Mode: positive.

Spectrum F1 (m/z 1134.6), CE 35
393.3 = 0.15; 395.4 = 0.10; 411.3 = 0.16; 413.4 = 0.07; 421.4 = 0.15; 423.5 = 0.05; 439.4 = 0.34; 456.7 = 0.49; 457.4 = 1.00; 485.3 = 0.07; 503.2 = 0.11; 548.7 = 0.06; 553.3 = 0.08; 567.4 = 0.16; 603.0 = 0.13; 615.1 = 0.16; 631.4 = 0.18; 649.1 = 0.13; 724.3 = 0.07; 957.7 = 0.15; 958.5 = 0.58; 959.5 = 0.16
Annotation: Ion formula probably C54H88NO24+. This spectrum alone may not be enough to confirm it. Estimated probability 0.84. Elutes at 27.8 min.

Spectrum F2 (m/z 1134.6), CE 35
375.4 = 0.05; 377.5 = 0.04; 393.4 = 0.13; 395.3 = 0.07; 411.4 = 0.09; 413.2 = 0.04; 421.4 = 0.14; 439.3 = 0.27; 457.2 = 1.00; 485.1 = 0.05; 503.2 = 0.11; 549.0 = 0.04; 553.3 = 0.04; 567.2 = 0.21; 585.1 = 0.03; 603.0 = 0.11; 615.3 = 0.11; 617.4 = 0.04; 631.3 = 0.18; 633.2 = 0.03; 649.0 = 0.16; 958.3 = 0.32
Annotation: Ion formula probably C54H88NO24+. This spectrum alone may not be enough to confirm it. Estimated probability 0.80. Elutes at 28.0 min.

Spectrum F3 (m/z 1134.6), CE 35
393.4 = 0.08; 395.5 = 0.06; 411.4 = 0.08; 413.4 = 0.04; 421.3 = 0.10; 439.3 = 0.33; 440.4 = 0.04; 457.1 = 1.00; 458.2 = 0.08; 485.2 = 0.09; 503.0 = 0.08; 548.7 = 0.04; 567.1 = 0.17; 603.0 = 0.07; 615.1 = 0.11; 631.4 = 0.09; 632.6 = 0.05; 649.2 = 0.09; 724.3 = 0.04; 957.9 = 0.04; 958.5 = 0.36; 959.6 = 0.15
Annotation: Ion formula probably C54H88NO24+. This spectrum alone may not be enough to confirm it. Estimated probability 0.81. Elutes at 27.9 min.

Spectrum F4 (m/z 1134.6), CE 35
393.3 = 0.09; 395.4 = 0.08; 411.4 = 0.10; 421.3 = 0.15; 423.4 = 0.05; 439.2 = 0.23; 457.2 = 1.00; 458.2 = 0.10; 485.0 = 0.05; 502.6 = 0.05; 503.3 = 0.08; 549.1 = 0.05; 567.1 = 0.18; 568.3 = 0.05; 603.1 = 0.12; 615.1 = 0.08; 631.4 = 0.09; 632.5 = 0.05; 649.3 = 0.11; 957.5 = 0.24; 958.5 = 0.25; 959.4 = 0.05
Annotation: Ion formula probably C54H88NO24+. This spectrum alone may not be enough to confirm it. Estimated probability 0.81. Elutes at 28.0 min.

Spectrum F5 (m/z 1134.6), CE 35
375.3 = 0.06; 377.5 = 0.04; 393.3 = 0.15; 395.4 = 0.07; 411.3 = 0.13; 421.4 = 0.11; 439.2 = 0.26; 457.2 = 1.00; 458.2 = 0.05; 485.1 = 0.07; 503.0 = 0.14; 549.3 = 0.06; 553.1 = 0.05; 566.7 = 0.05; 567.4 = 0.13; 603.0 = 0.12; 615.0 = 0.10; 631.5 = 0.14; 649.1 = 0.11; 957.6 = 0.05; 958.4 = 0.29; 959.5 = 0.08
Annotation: Ion formula probably C54H88NO24+. This spectrum alone may not be enough to confirm it. Estimated probability 0.80. Elutes at 27.9 min.

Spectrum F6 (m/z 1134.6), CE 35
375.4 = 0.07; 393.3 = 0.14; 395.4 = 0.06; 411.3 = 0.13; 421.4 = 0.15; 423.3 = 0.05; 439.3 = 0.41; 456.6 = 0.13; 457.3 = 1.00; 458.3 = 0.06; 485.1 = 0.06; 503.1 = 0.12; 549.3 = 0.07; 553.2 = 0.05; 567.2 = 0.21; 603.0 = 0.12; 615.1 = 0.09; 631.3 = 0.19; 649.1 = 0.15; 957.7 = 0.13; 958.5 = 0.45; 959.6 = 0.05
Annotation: Ion formula probably C54H88NO24+. This spectrum alone may not be enough to confirm it. Estimated probability 0.83. Elutes at 28.1 min.
Ranked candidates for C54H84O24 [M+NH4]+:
CC1(C)CCC2(C(=O)OC3OC(COC4OC(CO)C(O)C(O)C4O)C(O)C(OC4OC(COC(=O)CC(C)(O)CC(=O)O)C(O)C(O)C4O)C3O)CCC3(C)C(=CCC4C5(C)CCC(O)C(C)(C(=O)O)C5CCC43C)C2C1, p=12%
CC1(C)CCC2(C(=O)OC3OC(COC4OC(COC(=O)CC(C)(O)CC(=O)O)C(O)C(O)C4O)C(O)C(OC4OC(CO)C(O)C(O)C4O)C3O)CCC3(C)C(=CCC4C5(C)CCC(O)C(C)(C(=O)O)C5CCC43C)C2C1, p=5%
CC1(C)CCC2(C(=O)OC3OC(COC4OC(COC(=O)CC(C)(O)CC(=O)O)C(O)C(O)C4O)C(O)C(O)C3O)CCC3(C)C(=CCC4C5(C)CCC(OC6OC(CO)C(O)C(O)C6O)C(C)(C(=O)O)C5CCC43C)C2C1, p=3%
none of these, p=80%

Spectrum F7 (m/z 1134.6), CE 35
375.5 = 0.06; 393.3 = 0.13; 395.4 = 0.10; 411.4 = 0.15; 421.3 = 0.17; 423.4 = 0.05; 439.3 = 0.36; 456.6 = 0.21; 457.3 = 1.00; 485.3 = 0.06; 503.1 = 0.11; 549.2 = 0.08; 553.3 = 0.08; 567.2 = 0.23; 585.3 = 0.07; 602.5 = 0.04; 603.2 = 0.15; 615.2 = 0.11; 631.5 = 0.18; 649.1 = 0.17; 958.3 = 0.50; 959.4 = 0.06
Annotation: Ion formula probably C54H88NO24+. This spectrum alone may not be enough to confirm it. Estimated probability 0.81. Elutes at 28.0 min.
Ranked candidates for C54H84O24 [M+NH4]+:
CC1(C)CCC2(C(=O)OC3OC(COC4OC(CO)C(O)C(O)C4O)C(O)C(OC4OC(COC(=O)CC(C)(O)CC(=O)O)C(O)C(O)C4O)C3O)CCC3(C)C(=CCC4C5(C)CCC(O)C(C)(C(=O)O)C5CCC43C)C2C1, p=12%
CC1(C)CCC2(C(=O)OC3OC(COC4OC(COC(=O)CC(C)(O)CC(=O)O)C(O)C(O)C4O)C(O)C(OC4OC(CO)C(O)C(O)C4O)C3O)CCC3(C)C(=CCC4C5(C)CCC(O)C(C)(C(=O)O)C5CCC43C)C2C1, p=5%
CC1(C)CCC2(C(=O)OC3OC(COC4OC(COC(=O)CC(C)(O)CC(=O)O)C(O)C(O)C4O)C(O)C(O)C3O)CCC3(C)C(=CCC4C5(C)CCC(OC6OC(CO)C(O)C(O)C6O)C(C)(C(=O)O)C5CCC43C)C2C1, p=3%
none of these, p=80%

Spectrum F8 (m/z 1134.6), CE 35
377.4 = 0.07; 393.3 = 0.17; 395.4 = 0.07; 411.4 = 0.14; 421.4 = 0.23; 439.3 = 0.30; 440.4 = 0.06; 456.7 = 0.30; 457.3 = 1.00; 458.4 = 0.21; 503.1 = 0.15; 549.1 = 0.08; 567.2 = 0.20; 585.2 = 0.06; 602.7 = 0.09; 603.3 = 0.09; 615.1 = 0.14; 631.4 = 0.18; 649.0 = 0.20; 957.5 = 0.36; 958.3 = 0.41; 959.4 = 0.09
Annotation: Ion formula probably C54H88NO24+. This spectrum alone may not be enough to confirm it. Estimated probability 0.84. Elutes at 27.9 min.

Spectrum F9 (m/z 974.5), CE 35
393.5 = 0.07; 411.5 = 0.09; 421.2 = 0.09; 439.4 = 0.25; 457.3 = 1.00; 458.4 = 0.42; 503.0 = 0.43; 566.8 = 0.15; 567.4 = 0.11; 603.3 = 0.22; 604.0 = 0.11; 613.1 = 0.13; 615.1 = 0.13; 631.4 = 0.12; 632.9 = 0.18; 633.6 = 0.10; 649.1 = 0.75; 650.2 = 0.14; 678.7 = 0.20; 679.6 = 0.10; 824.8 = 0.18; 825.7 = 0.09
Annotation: Ion formula probably C47H76NO20+. This spectrum alone may not be enough to confirm it. Estimated probability 0.62. Elutes at 28.3 min.
Ranked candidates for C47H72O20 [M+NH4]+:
CC1OC(OC2C(OC(=O)C34CCC(C)(C)CC3C3=CCC5C6(C)CC(O)C(OC7OC(C(=O)O)C(O)C(O)C7O)C(C)(C(=O)O)C6CCC5(C)C3(C)CC4)OCC(O)C2O)C(O)C(O)C1O, p=21%
none of these, p=79%

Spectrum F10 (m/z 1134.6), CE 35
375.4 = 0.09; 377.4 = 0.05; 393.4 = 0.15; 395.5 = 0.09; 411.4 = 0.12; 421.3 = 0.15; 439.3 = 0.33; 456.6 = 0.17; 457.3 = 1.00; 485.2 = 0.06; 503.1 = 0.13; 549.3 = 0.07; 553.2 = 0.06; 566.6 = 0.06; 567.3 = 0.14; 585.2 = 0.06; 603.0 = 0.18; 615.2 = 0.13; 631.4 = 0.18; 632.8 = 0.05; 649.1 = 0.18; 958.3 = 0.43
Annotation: Ion formula probably C54H88NO24+. This spectrum alone may not be enough to confirm it. Estimated probability 0.82. Elutes at 28.0 min.

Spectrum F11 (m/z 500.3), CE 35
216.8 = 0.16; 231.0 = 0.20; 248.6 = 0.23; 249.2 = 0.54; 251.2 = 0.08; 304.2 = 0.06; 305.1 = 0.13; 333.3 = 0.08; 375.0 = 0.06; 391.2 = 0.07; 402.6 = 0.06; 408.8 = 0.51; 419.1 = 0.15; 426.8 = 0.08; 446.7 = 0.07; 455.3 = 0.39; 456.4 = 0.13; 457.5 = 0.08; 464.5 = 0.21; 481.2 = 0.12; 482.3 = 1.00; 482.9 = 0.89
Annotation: Ion formula probably C22H38N5O8+. This spectrum alone may not be enough to confirm it. Elutes at 27.8 min.

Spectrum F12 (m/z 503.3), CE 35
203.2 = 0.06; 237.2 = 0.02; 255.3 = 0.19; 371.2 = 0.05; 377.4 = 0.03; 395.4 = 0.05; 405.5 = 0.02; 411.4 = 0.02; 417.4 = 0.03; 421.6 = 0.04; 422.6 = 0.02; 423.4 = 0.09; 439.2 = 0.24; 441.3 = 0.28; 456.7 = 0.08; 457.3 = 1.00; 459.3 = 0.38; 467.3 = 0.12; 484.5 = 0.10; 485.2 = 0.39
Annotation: Ion formula probably C30H47O6+. This spectrum alone may not be enough to confirm it. Elutes at 28.4 min.

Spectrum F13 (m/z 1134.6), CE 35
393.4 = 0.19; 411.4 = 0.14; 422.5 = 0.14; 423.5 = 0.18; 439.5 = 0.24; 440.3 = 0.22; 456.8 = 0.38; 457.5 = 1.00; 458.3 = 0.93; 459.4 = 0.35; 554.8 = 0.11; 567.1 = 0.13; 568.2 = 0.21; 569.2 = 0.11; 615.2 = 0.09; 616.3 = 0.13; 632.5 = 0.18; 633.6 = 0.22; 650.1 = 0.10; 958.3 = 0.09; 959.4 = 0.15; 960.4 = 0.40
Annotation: Ion formula probably C54H88NO24+. This spectrum alone may not be enough to confirm it. Estimated probability 0.81. Elutes at 28.0 min.

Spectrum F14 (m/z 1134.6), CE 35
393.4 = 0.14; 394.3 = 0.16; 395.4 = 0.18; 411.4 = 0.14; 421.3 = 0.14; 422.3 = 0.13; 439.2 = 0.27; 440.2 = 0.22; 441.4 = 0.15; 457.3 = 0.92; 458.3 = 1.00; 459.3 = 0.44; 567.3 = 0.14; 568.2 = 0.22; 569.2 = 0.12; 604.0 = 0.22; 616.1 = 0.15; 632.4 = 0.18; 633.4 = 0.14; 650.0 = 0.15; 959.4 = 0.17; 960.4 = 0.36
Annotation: Ion formula probably C54H88NO24+. This spectrum alone may not be enough to confirm it. Estimated probability 0.81. Elutes at 28.0 min.

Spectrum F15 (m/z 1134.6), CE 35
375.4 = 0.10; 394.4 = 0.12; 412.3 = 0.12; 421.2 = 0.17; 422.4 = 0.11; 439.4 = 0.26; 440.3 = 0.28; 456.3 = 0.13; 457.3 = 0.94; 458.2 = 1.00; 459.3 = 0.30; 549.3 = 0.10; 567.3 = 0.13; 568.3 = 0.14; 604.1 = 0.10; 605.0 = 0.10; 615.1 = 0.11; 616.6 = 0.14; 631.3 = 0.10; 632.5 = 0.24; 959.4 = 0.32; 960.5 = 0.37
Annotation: Ion formula probably C54H88NO24+. This spectrum alone may not be enough to confirm it. Estimated probability 0.73. Elutes at 27.9 min.

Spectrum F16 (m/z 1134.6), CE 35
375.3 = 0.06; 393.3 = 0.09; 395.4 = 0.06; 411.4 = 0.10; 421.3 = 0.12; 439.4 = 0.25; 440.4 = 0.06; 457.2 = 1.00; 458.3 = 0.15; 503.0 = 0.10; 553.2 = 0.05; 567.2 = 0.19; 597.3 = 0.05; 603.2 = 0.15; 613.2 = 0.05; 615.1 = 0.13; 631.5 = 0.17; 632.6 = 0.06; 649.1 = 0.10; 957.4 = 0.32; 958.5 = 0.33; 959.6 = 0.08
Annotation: Ion formula probably C54H88NO24+. This spectrum alone may not be enough to confirm it. Estimated probability 0.83. Elutes at 28.0 min.

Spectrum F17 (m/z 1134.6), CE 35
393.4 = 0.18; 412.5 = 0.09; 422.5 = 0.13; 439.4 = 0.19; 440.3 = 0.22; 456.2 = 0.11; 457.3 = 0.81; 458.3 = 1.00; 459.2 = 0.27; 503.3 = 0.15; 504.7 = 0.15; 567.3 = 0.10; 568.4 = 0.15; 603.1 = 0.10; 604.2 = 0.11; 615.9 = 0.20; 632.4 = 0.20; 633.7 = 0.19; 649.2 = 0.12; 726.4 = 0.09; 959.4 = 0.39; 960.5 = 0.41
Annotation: Ion formula probably C54H88NO24+. This spectrum alone may not be enough to confirm it. Estimated probability 0.64. Elutes at 28.1 min.

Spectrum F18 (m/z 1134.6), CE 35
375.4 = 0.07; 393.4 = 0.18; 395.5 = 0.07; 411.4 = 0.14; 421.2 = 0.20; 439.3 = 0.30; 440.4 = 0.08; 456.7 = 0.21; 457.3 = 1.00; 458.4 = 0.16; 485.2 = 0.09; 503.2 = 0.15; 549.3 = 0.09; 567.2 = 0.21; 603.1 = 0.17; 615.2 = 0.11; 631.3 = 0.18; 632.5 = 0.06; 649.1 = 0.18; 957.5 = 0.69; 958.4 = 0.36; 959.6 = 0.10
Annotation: Ion formula probably C54H88NO24+. This spectrum alone may not be enough to confirm it. Estimated probability 0.84. Elutes at 28.1 min.
Ranked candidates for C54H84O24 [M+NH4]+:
CC1(C)CCC2(C(=O)OC3OC(COC4OC(CO)C(O)C(O)C4O)C(O)C(OC4OC(COC(=O)CC(C)(O)CC(=O)O)C(O)C(O)C4O)C3O)CCC3(C)C(=CCC4C5(C)CCC(O)C(C)(C(=O)O)C5CCC43C)C2C1, p=12%
CC1(C)CCC2(C(=O)OC3OC(COC4OC(COC(=O)CC(C)(O)CC(=O)O)C(O)C(O)C4O)C(O)C(OC4OC(CO)C(O)C(O)C4O)C3O)CCC3(C)C(=CCC4C5(C)CCC(O)C(C)(C(=O)O)C5CCC43C)C2C1, p=5%
CC1(C)CCC2(C(=O)OC3OC(COC4OC(COC(=O)CC(C)(O)CC(=O)O)C(O)C(O)C4O)C(O)C(O)C3O)CCC3(C)C(=CCC4C5(C)CCC(OC6OC(CO)C(O)C(O)C6O)C(C)(C(=O)O)C5CCC43C)C2C1, p=3%
none of these, p=80%

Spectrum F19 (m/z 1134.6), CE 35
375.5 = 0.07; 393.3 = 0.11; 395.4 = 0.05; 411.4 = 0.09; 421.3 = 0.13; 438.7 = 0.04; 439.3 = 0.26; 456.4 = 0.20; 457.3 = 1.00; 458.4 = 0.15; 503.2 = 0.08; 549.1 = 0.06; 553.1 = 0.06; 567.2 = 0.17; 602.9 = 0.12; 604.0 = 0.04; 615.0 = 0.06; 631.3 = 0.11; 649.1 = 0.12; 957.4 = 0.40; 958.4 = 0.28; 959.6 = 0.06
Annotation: Ion formula probably C54H88NO24+. This spectrum alone may not be enough to confirm it. Estimated probability 0.84. Elutes at 27.9 min.
Ranked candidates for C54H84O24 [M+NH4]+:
CC1(C)CCC2(C(=O)OC3OC(COC4OC(CO)C(O)C(O)C4O)C(O)C(OC4OC(COC(=O)CC(C)(O)CC(=O)O)C(O)C(O)C4O)C3O)CCC3(C)C(=CCC4C5(C)CCC(O)C(C)(C(=O)O)C5CCC43C)C2C1, p=12%
CC1(C)CCC2(C(=O)OC3OC(COC4OC(COC(=O)CC(C)(O)CC(=O)O)C(O)C(O)C4O)C(O)C(OC4OC(CO)C(O)C(O)C4O)C3O)CCC3(C)C(=CCC4C5(C)CCC(O)C(C)(C(=O)O)C5CCC43C)C2C1, p=5%
CC1(C)CCC2(C(=O)OC3OC(COC4OC(COC(=O)CC(C)(O)CC(=O)O)C(O)C(O)C4O)C(O)C(O)C3O)CCC3(C)C(=CCC4C5(C)CCC(OC6OC(CO)C(O)C(O)C6O)C(C)(C(=O)O)C5CCC43C)C2C1, p=3%
none of these, p=80%

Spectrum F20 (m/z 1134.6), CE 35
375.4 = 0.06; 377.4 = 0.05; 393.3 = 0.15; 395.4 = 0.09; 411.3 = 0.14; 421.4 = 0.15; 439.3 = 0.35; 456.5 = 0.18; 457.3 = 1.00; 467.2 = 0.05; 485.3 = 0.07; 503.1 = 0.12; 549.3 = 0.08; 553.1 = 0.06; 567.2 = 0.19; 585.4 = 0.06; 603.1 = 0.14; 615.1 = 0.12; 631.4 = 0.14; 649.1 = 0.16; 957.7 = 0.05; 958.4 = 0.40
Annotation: Ion formula probably C54H88NO24+. This spectrum alone may not be enough to confirm it. Estimated probability 0.78. Elutes at 27.9 min.

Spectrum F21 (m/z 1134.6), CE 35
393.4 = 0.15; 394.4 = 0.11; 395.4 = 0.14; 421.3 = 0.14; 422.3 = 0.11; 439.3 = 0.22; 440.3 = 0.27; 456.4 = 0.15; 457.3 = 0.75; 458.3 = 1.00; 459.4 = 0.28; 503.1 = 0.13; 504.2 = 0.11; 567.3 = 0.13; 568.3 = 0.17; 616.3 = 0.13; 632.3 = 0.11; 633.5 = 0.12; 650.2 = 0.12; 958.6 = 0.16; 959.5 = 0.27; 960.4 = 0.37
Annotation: Ion formula probably C54H88NO24+. This spectrum alone may not be enough to confirm it. Estimated probability 0.74. Elutes at 28.0 min.

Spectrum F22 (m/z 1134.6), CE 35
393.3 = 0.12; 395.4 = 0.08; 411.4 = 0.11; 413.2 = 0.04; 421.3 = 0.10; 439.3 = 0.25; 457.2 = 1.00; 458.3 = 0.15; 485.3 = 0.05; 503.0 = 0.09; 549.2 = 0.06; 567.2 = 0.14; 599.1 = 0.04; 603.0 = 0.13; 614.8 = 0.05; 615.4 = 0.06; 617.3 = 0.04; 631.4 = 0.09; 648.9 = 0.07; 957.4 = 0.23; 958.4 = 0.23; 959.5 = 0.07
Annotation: Ion formula probably C54H88NO24+. This spectrum alone may not be enough to confirm it. Estimated probability 0.79. Elutes at 27.9 min.

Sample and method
Listed for the study as a whole: Medicago truncatula, blank sample
Mass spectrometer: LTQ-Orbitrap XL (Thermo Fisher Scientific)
Run details: cultivar: Jemalong A17; tissue: shoot; treatment: Unlabeled
Project: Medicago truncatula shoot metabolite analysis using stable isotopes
